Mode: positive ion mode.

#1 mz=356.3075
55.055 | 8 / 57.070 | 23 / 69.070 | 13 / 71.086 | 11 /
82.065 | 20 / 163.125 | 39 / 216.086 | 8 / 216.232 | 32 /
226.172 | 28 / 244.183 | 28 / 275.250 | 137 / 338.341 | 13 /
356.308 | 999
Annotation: By mass alone: 82.065 C5H8N+, 71.086 C5H11+, 69.070 C5H9+, 57.070 C4H9+, 55.055 C4H7+. RT 7.4 min.

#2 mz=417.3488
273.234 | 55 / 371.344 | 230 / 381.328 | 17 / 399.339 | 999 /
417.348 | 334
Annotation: Likely formula C24H49O3P ([M+H]+, ion C24H50O3P+). Likely class: Fatty Acyls. (p = 0.80). RT 7.5 min.
Chance of each structure for C24H49O3P [M+H]+: CCCCCCCCP(=O)(CCCCCCCC)CCCCCCCC(=O)O (in silico) 14%; none of these 86%

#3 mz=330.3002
57.070 | 259 "C4H9+" / 61.029 | 39 "C2H5O2+" / 71.086 | 248 "C5H11+" / 85.101 | 140 "C6H13+" /
88.039 | 23 "C3H6NO2+" / 106.050 | 38 "C3H8NO3+" / 113.132 | 12 / 242.284 | 491 "C16H36N+" /
286.067 | 14 / 312.290 | 173 "C19H38NO2+" / 330.300 | 999 "C19H40NO3+ precursor"
Annotation: Tentatively N-hexadecyl-2,3-dihydroxypropanamide, CCCCCCCCCCCCCCCCNC(=O)C(O)CO or a related isomer (C19H39NO3, [M+H]+). (p = 0.65). RT 7.5 min.
Chance of each structure for C19H39NO3 [M+H]+: N-hexadecyl-2,3-dihydroxypropanamide, CCCCCCCCCCCCCCCCNC(=O)C(O)CO 65%; none of these 35%

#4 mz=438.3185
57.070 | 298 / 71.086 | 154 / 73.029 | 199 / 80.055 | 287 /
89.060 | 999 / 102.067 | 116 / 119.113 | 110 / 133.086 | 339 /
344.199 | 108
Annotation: Candidate ion formulas, none certain: C23H45NNaO5+, score 0.09. By mass alone: 133.086 C6H13O3+, 89.060 C4H9O2+, 73.029 C3H5O2+, 71.086 C5H11+, 57.070 C4H9+. RT 7.7 min.

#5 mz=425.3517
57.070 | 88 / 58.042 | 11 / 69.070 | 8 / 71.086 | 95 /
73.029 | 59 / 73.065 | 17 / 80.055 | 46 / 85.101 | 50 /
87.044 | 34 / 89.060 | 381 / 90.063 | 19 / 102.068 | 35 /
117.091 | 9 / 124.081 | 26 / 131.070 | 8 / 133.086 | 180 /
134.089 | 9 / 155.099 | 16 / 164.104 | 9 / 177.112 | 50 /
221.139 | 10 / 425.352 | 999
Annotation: By mass alone: 133.086 C6H13O3+, 89.060 C4H9O2+, 87.044 C4H7O2+, 85.101 C6H13+, 73.029 C3H5O2+, 71.086 C5H11+, 57.070 C4H9+. RT 7.7 min.

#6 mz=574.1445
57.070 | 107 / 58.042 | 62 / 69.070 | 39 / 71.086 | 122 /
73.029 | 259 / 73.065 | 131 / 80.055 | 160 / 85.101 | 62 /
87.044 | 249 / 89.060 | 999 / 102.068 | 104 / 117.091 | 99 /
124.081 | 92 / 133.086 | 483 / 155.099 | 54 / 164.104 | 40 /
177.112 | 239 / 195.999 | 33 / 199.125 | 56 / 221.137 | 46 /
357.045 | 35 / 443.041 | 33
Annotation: By mass alone: 133.086 C6H13O3+, 117.091 C6H13O2+, 89.060 C4H9O2+, 87.044 C4H7O2+, 85.101 C6H13+, 73.065 C4H9O+, 73.029 C3H5O2+, 71.086 C5H11+, 57.070 C4H9+. RT 7.7 min.

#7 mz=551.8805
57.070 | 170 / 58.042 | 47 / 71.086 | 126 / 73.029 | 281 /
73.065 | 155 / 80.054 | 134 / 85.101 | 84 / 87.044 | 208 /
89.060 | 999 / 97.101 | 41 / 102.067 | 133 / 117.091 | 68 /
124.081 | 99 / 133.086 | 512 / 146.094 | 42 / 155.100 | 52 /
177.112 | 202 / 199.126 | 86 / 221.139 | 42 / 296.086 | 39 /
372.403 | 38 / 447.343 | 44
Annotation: By mass alone: 133.086 C6H13O3+, 117.091 C6H13O2+, 89.060 C4H9O2+, 87.044 C4H7O2+, 85.101 C6H13+, 73.065 C4H9O+, 73.029 C3H5O2+, 71.086 C5H11+, 57.070 C4H9+. RT 7.8 min.

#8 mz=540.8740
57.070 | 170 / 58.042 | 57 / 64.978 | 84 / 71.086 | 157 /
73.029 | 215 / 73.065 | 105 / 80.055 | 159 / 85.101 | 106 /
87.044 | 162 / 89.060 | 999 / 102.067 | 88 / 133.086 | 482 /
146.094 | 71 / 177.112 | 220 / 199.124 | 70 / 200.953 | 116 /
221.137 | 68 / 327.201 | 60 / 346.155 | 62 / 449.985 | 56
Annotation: By mass alone: 133.086 C6H13O3+, 89.060 C4H9O2+, 87.044 C4H7O2+, 85.101 C6H13+, 73.065 C4H9O+, 73.029 C3H5O2+, 71.086 C5H11+, 57.070 C4H9+. RT 7.8 min.

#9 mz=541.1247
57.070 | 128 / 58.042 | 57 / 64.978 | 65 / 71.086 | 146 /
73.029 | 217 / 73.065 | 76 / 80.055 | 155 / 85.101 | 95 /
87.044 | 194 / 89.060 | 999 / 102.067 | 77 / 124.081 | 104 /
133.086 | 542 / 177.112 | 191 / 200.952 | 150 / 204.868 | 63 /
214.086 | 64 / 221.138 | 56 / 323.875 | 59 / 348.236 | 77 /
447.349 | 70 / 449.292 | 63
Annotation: Candidate ion formulas, none certain: C16H29O20+, score 0.51. If right, neutral C16H28O20, [M+H]+. If C16H29O20+: fragments: 221.138 C10H21O5+, 200.952 C2HO11+, 177.112 C8H17O4+, 133.086 C6H13O3+, 89.060 C4H9O2+, 87.044 C4H7O2+, 85.101 C6H13+, 73.065 C4H9O+, 73.029 C3H5O2+, 71.086 C5H11+, 57.070 C4H9+. RT 7.8 min.

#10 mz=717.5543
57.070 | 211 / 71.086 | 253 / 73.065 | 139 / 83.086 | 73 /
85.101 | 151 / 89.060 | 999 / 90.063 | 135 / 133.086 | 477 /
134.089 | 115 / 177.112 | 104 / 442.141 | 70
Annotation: Likely formula C36H74O12 ([M+NH4]+, ion C36H78NO12+). What was isolated is the M+1 isotope of that ion. (p = 0.89). RT 7.8 min.

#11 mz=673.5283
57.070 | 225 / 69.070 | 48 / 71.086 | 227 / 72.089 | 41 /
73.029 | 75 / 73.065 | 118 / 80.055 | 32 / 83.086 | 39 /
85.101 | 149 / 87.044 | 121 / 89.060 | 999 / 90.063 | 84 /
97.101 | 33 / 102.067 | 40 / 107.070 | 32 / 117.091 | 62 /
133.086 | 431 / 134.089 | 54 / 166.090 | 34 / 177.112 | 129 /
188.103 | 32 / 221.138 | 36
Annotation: Tentatively CCCCCCCCCCCCCCOCCOCCOCCOCCOCCOCCOCCOCCOCCOCCO or a related isomer (C34H70O11, [M+NH4]+). What was isolated is the M+1 isotope of that ion. (p = 0.52). RT 7.8 min.

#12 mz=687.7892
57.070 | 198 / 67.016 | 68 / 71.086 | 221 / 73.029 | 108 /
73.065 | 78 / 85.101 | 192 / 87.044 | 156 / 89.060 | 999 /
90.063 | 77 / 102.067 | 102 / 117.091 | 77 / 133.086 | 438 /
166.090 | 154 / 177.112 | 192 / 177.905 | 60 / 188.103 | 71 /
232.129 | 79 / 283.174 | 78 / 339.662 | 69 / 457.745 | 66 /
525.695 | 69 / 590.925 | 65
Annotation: By mass alone: 133.086 C6H13O3+, 117.091 C6H13O2+, 89.060 C4H9O2+, 87.044 C4H7O2+, 85.101 C6H13+, 73.065 C4H9O+, 73.029 C3H5O2+, 71.086 C5H11+, 57.070 C4H9+. RT 7.8 min.

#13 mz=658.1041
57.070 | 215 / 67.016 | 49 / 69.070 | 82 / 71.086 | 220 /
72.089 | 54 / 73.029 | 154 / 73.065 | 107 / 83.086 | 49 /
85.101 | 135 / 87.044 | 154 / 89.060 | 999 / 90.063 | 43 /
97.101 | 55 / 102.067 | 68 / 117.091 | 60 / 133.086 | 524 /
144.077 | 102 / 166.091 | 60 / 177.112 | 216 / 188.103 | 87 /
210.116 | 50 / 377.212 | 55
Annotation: By mass alone: 144.077 C5H10N3O2+, 133.086 C6H13O3+, 117.091 C6H13O2+, 97.101 C7H13+, 89.060 C4H9O2+, 87.044 C4H7O2+, 85.101 C6H13+, 73.065 C4H9O+, 73.029 C3H5O2+, 71.086 C5H11+, 69.070 C5H9+, 57.070 C4H9+. RT 7.9 min.

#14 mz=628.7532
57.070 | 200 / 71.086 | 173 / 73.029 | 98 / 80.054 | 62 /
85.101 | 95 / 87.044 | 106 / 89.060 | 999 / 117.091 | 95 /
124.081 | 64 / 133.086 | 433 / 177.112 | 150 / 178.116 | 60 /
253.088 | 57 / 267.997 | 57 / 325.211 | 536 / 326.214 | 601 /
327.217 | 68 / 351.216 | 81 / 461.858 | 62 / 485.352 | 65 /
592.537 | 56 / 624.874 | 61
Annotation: By mass alone: 133.086 C6H13O3+, 117.091 C6H13O2+, 89.060 C4H9O2+, 87.044 C4H7O2+, 85.101 C6H13+, 73.029 C3H5O2+, 71.086 C5H11+, 57.070 C4H9+. RT 7.9 min.

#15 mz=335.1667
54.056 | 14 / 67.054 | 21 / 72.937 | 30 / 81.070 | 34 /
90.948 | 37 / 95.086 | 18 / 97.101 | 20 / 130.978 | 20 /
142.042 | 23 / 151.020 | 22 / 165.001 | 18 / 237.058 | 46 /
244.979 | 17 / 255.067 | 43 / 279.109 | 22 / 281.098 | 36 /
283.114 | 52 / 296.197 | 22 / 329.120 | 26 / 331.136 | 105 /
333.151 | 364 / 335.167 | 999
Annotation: By mass alone: 97.101 C7H13+, 81.070 C6H9+, 67.054 C5H7+. RT 7.9 min.

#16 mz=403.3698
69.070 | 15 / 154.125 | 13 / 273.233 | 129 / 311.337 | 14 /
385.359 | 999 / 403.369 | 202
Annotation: Likely formula C24H51O2P ([M+H]+, ion C24H52O2P+). (p = 0.75). RT 8.1 min.

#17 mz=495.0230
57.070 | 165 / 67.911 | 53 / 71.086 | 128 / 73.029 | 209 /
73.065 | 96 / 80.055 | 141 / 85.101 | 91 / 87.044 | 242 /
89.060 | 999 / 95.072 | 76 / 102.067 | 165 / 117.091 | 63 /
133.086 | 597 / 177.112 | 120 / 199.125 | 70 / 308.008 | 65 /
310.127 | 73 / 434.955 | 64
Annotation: By mass alone: 133.086 C6H13O3+, 117.091 C6H13O2+, 89.060 C4H9O2+, 87.044 C4H7O2+, 85.101 C6H13+, 73.065 C4H9O+, 73.029 C3H5O2+, 71.086 C5H11+, 57.070 C4H9+. RT 8.1 min.

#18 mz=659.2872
57.070 | 139 "C4H9+" / 67.899 | 51 / 71.086 | 157 "C5H11+" / 73.029 | 140 "C3H5O2+" /
73.065 | 109 "C4H9O+" / 84.953 | 56 / 85.101 | 129 "C6H13+" / 87.044 | 95 "C4H7O2+" /
89.060 | 999 / 97.101 | 75 "C7H13+" / 102.067 | 81 / 115.101 | 55 /
117.091 | 102 "C6H13O2+" / 133.086 | 419 / 146.094 | 56 / 177.112 | 263 /
182.048 | 57 / 224.257 | 70 / 482.837 | 62
Annotation: [M+Na]+ of C33H50O8P2; best candidate, uncertain: CC(C)(C)c1ccc(OP2(=O)OCC3(CO2)COP(=O)(Oc2ccc(C(C)(C)C)cc2C(C)(C)C)OC3)c(C(C)(C)C)c1. Another ion of the same compound would help confirm this. (p = 0.59). RT 8.1 min.

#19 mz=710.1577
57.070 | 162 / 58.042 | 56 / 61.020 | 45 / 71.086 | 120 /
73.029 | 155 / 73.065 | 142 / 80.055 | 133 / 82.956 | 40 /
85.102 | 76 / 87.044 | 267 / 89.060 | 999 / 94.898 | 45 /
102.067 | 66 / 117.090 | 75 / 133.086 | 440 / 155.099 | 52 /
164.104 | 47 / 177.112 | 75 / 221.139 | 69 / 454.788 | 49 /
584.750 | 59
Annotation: By mass alone: 133.086 C6H13O3+, 117.090 C6H13O2+, 89.060 C4H9O2+, 87.044 C4H7O2+, 85.102 C6H13+, 73.065 C4H9O+, 73.029 C3H5O2+, 71.086 C5H11+, 57.070 C4H9+. RT 8.5 min.

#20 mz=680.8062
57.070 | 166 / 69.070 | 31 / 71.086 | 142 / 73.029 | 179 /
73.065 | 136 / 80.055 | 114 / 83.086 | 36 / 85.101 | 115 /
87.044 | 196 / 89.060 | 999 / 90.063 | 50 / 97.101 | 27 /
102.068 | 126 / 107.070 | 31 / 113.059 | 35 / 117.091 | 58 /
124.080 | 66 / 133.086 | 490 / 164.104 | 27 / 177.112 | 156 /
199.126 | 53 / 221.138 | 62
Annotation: By mass alone: 133.086 C6H13O3+, 117.091 C6H13O2+, 89.060 C4H9O2+, 87.044 C4H7O2+, 85.101 C6H13+, 73.065 C4H9O+, 73.029 C3H5O2+, 71.086 C5H11+, 57.070 C4H9+. RT 8.5 min.

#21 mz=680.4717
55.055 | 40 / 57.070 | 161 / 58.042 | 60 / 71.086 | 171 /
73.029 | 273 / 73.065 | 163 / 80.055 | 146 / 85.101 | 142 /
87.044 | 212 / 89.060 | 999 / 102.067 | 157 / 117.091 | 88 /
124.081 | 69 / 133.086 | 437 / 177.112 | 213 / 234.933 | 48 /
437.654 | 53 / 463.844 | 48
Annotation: Candidate ion formulas, none certain: C38H66NO9+, score 0.38. By mass alone: 133.086 C6H13O3+, 117.091 C6H13O2+, 89.060 C4H9O2+, 87.044 C4H7O2+, 85.101 C6H13+, 73.065 C4H9O+, 73.029 C3H5O2+, 71.086 C5H11+, 57.070 C4H9+. RT 8.5 min.

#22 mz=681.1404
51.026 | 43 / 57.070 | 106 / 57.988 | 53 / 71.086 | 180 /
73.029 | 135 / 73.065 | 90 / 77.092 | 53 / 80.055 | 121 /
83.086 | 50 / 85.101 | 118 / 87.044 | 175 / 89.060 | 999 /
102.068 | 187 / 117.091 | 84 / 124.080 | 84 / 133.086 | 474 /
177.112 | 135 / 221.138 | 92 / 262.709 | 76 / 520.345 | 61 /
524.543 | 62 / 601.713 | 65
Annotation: By mass alone: 133.086 C6H13O3+, 117.091 C6H13O2+, 89.060 C4H9O2+, 87.044 C4H7O2+, 85.101 C6H13+, 83.086 C6H11+, 73.065 C4H9O+, 73.029 C3H5O2+, 71.086 C5H11+, 57.070 C4H9+. RT 8.5 min.

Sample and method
Source given for the study: environmental samples
Instrument: Q Exactive
Method: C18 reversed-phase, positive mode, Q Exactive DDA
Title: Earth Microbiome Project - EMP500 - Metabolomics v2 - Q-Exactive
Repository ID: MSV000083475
